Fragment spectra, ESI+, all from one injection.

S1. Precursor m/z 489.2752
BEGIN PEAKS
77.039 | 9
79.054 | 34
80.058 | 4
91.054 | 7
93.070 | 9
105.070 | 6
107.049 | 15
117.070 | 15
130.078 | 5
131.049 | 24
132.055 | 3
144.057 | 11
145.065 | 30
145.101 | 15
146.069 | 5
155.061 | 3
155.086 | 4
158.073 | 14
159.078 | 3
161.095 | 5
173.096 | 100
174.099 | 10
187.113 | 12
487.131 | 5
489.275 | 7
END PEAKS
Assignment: Small ions: 145.101 C11H13+, 117.070 C9H9+, 107.049 C7H7O+, 105.070 C8H9+, 93.070 C7H9+, 91.054 C7H7+, 79.054 C6H7+, 77.039 C6H5+. Tentative formulas, best first: C30H37N2O4+ 0.14. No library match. Eluted at 15.2 min.

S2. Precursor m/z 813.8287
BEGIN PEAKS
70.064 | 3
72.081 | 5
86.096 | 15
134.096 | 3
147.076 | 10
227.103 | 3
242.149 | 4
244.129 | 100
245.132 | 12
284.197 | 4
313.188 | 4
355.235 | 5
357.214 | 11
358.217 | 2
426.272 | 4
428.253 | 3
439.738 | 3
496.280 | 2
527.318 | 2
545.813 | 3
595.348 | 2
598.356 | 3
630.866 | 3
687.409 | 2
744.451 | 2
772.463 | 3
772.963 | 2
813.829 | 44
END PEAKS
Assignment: Small ions: 147.076 C5H11N2O3+, 86.096 C5H12N+, 72.081 C4H10N+. Commonly read as 86.096 (leucine or isoleucine immonium), though other structures fit. Formula: undetermined. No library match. Eluted at 15.6 min.

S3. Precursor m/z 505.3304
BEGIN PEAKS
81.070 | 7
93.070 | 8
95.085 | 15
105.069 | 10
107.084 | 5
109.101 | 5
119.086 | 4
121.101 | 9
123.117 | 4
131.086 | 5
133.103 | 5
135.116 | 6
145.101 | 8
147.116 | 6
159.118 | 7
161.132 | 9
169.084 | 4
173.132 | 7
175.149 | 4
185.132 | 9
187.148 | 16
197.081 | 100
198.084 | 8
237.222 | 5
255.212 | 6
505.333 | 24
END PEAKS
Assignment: Small ions: 173.132 C13H17+, 161.132 C12H17+, 145.101 C11H13+, 135.116 C10H15+, 131.086 C10H11+, 121.101 C9H13+, 109.101 C8H13+, 105.069 C8H9+, 95.085 C7H11+, 93.070 C7H9+, 81.070 C6H9+. Formula: undetermined. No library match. Eluted at 15.6 min.

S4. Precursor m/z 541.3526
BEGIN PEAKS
81.069 | 6 C6H9+
91.054 | 3
93.070 | 4
95.085 | 14 C7H11+
105.071 | 6 C8H9+
107.085 | 6 C8H11+
109.101 | 6 C8H13+
113.096 | 7 C7H13O+
119.085 | 7 C9H11+
121.101 | 10 C9H13+
123.080 | 4 C8H11O+
133.102 | 8 C10H13+
135.116 | 5 C10H15+
145.102 | 4 C11H13+
147.116 | 8 C11H15+
151.076 | 4 C9H11O2+
154.063 | 5
159.116 | 3
161.132 | 5 C12H17+
169.085 | 5 C9H13O3+
173.132 | 4
187.149 | 4 C14H19+
197.081 | 100 C10H13O4+
198.084 | 11
231.101 | 5 C14H15O3+
235.097 | 5 C13H15O4+
237.113 | 7 C13H17O4+
263.128 | 4 C15H19O4+
523.341 | 10 C33H47O5+
END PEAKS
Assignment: Likely formula C33H48O6 ([M+H]+, ion C33H49O6+). Eluted at 15.7 min.

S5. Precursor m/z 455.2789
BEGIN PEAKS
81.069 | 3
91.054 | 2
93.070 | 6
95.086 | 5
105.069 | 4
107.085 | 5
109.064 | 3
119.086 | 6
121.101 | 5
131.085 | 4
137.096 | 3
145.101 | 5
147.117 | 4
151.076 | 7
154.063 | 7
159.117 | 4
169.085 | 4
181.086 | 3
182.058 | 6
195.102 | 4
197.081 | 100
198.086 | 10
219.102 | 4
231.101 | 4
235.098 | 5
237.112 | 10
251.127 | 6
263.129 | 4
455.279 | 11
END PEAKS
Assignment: Small ions: 151.076 C9H11O2+, 121.101 C9H13+, 119.086 C9H11+, 95.086 C7H11+, 93.070 C7H9+. Formula: undetermined. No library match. Eluted at 15.7 min.

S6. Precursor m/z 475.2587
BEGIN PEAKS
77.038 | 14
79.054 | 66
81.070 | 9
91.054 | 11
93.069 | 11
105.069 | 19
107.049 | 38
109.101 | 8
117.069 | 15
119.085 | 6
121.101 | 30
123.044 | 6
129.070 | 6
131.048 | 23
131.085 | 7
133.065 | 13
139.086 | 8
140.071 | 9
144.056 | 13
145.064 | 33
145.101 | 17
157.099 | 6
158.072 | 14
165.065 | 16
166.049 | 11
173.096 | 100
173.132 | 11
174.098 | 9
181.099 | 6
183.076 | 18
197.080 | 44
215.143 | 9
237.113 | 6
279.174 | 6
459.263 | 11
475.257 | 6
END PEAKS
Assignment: Small ions: 173.132 C13H17+, 158.072 C9H8N3+, 145.101 C11H13+, 140.071 C7H10NO2+, 139.086 C7H11N2O+, 131.085 C10H11+, 129.070 C10H9+, 121.101 C9H13+, 117.069 C9H9+, 109.101 C8H13+, 105.069 C8H9+, 93.069 C7H9+, 91.054 C7H7+, 81.070 C6H9+, 79.054 C6H7+, 77.038 C6H5+. Formula: undetermined. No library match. Eluted at 16.1 min.

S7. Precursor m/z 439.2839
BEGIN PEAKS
81.069 | 5 C6H9+
93.070 | 5 C7H9+
95.085 | 10 C7H11+
105.070 | 9 C8H9+
107.086 | 7 C8H11+
109.102 | 3
119.085 | 7 C9H11+
121.101 | 11 C9H13+
133.100 | 7 C10H13+
145.101 | 5 C11H13+
147.117 | 8 C11H15+
149.131 | 10 C11H17+
151.075 | 3
161.132 | 6 C12H17+
169.085 | 6 C9H13O3+
173.132 | 5 C13H17+
175.148 | 7 C13H19+
177.163 | 6 C13H21+
181.085 | 9 C10H13O3+
182.057 | 4
187.148 | 3
189.091 | 5 C12H13O2+
189.163 | 7 C14H21+
197.081 | 100 C10H13O4+
198.084 | 11
203.105 | 3
217.086 | 7 C13H13O3+
229.194 | 6 C17H25+
231.102 | 10 C14H15O3+
237.112 | 4 C13H17O4+
244.217 | 3
255.210 | 4
263.128 | 14 C15H19O4+
407.258 | 4
421.274 | 10 C28H37O3+
439.284 | 25 C28H39O4+ precursor
END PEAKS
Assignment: Ion formula probably C28H39O4+. This spectrum alone may not be enough to confirm it. Eluted at 16.1 min.

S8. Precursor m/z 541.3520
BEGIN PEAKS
93.069 | 7 C7H9+
95.085 | 5 C7H11+
105.071 | 6 C8H9+
113.096 | 15 C7H13O+
119.085 | 8 C9H11+
121.102 | 6
197.082 | 100 C10H13O4+
198.084 | 9
539.336 | 10
END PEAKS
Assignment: Likely formula C33H48O6 ([M+H]+, ion C33H49O6+). Eluted at 16.2 min.

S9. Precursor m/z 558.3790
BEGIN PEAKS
81.070 | 6 C6H9+
93.069 | 7 C7H9+
95.086 | 7 C7H11+
101.071 | 6
105.069 | 6 C8H9+
119.085 | 5 C9H11+
121.101 | 11 C9H13+
133.101 | 9 C10H13+
147.116 | 6 C11H15+
161.133 | 8 C12H17+
197.081 | 100 C10H13O4+
198.085 | 8
END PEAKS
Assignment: Likely formula C33H48O6 ([M+NH4]+, ion C33H52NO6+). Eluted at 16.2 min.

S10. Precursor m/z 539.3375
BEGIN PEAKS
69.070 | 6 C5H9+
81.070 | 16 C6H9+
83.085 | 16 C6H11+
93.070 | 11 C7H9+
95.085 | 20 C7H11+
97.101 | 14 C7H13+
105.070 | 10 C8H9+
107.086 | 12 C8H11+
109.101 | 12 C8H13+
111.080 | 9 C7H11O+
111.117 | 7 C8H15+
113.096 | 18 C7H13O+
119.085 | 7 C9H11+
121.101 | 19 C9H13+
133.101 | 6 C10H13+
135.117 | 19 C10H15+
139.112 | 7 C9H15O+
145.101 | 6 C11H13+
149.132 | 11 C11H17+
153.127 | 7 C10H17O+
161.133 | 7 C12H17+
163.149 | 13 C12H19+
197.081 | 100 C10H13O4+
198.084 | 8
199.169 | 6 C12H23O2+
233.226 | 22 C17H29+
235.096 | 6 C13H15O4+
237.112 | 8 C13H17O4+
251.237 | 91 C17H31O+
252.240 | 24
263.127 | 5 C15H19O4+
269.248 | 58 C17H33O2+
270.250 | 11
501.464 | 6
537.320 | 15
539.335 | 18 C33H47O6+ precursor
END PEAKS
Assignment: Ion formula probably C33H47O6+. This ion alone may not settle the call. Eluted at 16.3 min.

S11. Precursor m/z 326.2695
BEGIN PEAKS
81.070 | 4
266.248 | 100 C17H32NO+
267.251 | 17
293.247 | 4
326.269 | 13 C19H36NO3+ precursor
END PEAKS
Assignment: Ion formula probably C19H36NO3+. Eluted at 16.6 min.

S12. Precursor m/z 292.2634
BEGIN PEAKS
81.070 | 5 C6H9+
95.086 | 7 C7H11+
152.144 | 26 C10H18N+
292.263 | 100 C19H34NO+ precursor
END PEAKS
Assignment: Likely formula C19H33NO ([M+H]+, ion C19H34NO+). Eluted at 16.8 min.
Chance of each structure for C19H33NO [M+H]+: CC(C)C1CCC(=O)C(CN2CCCC3CCCCC32)C1: 0.14; CCCC1CCC(=O)C(CN2CCCC3CCCCC32)C1: 0.06; CC(C)C1CCC(=O)C(CN2CCC3(CCCC3)CC2)C1: 0.05; CC(C)C1CCC(=O)C(CN2CCCC2C2CCCC2)C1: 0.04; CC(C)C1CCC(=O)C(CN2CCC3CCCCC3C2)C1: 0.03; none of these: 0.68

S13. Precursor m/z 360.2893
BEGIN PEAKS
165.078 | 5 C9H11NO2+•
178.086 | 14 C10H12NO2+
192.102 | 5 C11H14NO2+
360.290 | 100 C23H38NO2+ precursor
END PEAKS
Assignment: Likely formula C23H37NO2 ([M+H]+, ion C23H38NO2+). Eluted at 16.9 min.
Chance of each structure for C23H37NO2 [M+H]+: ethyl 4-[[(E)-tetradec-4-enyl]amino]benzoate, CCCCCCCCCC=CCCCNc1ccc(C(=O)OCC)cc1: 0.07; Cc1cc(C2CCCCC(C(C)C)CCC(C)(C)C2)nc(C)c1C(=O)O: 0.06; 2-[4-(tetradec-4-enylamino)phenyl]propanoic acid, CCCCCCCCCC=CCCCNc1ccc(C(C)C(=O)O)cc1: 0.03; none of these: 0.84

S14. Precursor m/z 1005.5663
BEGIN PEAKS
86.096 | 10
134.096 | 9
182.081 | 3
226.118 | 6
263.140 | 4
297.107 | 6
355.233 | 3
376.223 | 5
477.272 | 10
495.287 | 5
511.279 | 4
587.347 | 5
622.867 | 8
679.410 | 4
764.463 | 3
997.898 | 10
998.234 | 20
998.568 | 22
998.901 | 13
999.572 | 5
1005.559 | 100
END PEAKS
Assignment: Small ions: 134.096 C9H12N+, 86.096 C5H12N+. Commonly read as 86.096 (leucine or isoleucine immonium), though other structures fit. Formula: undetermined. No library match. Eluted at 17.6 min.

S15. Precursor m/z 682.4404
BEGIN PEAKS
120.966 | 38
195.002 | 19 C3H9NaO6P+
280.263 | 7 C18H34NO+
283.227 | 32 C17H31O3+
284.229 | 4
297.241 | 15 C16H34NaO3+
311.258 | 13 C19H35O3+
323.221 | 6 C19H31O4+
403.186 | 39 C17H33NaO7P+
404.188 | 8
417.201 | 14 C18H35NaO7P+
431.216 | 11 C19H37NaO7P+
682.439 | 100 C35H66NNaO8P+ precursor
END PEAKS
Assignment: Likely the lipid PE 30:2 (C35H66NO8P, [M+Na]+). Eluted at 17.6 min.

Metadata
Organism or sample type: Pseudoalteromonas
MS platform: impact II
Extract: dried (lyophilized) material
Material: bacterial culture from coral isolate
Tags: microbeMAAST, Burkholderia, Virbrio
